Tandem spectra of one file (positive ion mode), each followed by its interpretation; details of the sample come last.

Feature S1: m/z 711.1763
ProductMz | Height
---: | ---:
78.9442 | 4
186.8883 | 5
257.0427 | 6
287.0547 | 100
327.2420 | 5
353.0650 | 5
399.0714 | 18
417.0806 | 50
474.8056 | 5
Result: Tentative composition C31H35O19+. Eluted at 3.5 min.
Structure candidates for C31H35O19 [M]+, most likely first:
- COC(=O)CC(=O)OCC1OC(Oc2cc3c(O)cc(O)cc3[o+]c2-c2ccc(O)c(O)c2)C(O)C(OC2OC(CO)C(O)C(O)C2O)C1O: 0.11
- other: 0.89
Peak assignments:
- 417.0806 C20H17O10+
- 399.0714 C20H15O9+
- 353.0650 C19H13O7+
- 287.0547 C15H11O6+

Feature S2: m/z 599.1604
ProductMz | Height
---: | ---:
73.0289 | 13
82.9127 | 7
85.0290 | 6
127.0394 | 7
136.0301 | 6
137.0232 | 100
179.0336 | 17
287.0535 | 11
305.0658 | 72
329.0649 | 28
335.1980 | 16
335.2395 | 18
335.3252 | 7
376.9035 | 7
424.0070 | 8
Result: C26H31O16+; most likely C26H30O16 as [M+H]+. No structure assigned. Eluted at 3.2 min.
Peak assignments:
- 329.0649 C17H13O7+
- 305.0658 C15H13O7+
- 179.0336 C9H7O4+
- 137.0232 C7H5O3+
- 127.0394 C6H7O3+
- 85.0290 C4H5O2+
- 73.0289 C3H5O2+

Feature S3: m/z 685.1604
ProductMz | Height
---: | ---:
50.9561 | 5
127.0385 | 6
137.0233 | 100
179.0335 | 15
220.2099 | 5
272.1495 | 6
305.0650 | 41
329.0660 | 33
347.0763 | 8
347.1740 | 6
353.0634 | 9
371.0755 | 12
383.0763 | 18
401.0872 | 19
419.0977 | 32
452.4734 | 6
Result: Tentative composition C29H33O19+. Eluted at 3.6 min.
Peak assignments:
- 419.0977 C20H19O10+
- 401.0872 C20H17O9+
- 383.0763 C20H15O8+
- 371.0755 C19H15O8+
- 347.0763 C17H15O8+
- 329.0660 C17H13O7+
- 305.0650 C15H13O7+
- 179.0335 C9H7O4+
- 137.0233 C7H5O3+
- 127.0385 C6H7O3+

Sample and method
Organism or sample type: Ricinus communis
Instrument: Orbitrap Fusion
Material: stem
Setting: botanical garden, adult live plants
Data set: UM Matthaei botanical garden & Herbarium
Keywords: Plant peptides
